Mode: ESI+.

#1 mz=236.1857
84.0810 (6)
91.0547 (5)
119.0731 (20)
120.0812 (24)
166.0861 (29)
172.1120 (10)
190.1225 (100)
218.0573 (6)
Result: No confident formula. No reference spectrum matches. RT 57 s.

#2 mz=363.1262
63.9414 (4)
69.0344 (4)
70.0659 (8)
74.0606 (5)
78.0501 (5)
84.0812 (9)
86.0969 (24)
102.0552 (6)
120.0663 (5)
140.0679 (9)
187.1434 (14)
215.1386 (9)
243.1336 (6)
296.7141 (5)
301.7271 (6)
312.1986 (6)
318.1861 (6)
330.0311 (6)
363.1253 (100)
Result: Small ions: 120.0663 C4H10NO3+, 102.0552 C4H8NO2+, 86.0969 C5H12N+, 84.0812 C5H10N+, 74.0606 C3H8NO+, 70.0659 C4H8N+. No confident formula. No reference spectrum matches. RT 31 s.

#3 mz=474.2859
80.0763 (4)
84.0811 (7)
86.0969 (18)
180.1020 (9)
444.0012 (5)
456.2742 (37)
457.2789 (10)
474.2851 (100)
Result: Ranked ion formulas (unconfirmed): C27H40NO6+ (score 0.79, explains 69%); C22H45NNaO6S+ (score 0.13, explains 69%). If right, neutral C27H39NO6, [M+H]+. Assuming C27H40NO6+: fragments: 456.2742 C27H38NO5+, 180.1020 C10H14NO2+, 86.0969 C5H12N+, 84.0811 C5H10N+. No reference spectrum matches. RT 196 s.

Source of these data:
Sample origin: Rattus norvegicus
Mass spectrometer: Q Exactive
Strain: Sprague Dawley
Method: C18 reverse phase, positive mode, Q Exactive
Time: time point 3
Material: feces
Latitude and longitude as deposited: 42.06 N, 87.67 W
Sleep: sleep deprivation
Extract: methanol-water methanol-water (1:1)
Treatment: prebiotic diet (GOS and polydextrose)
Data set: ONR Primary - Stool and Plasma
Keywords: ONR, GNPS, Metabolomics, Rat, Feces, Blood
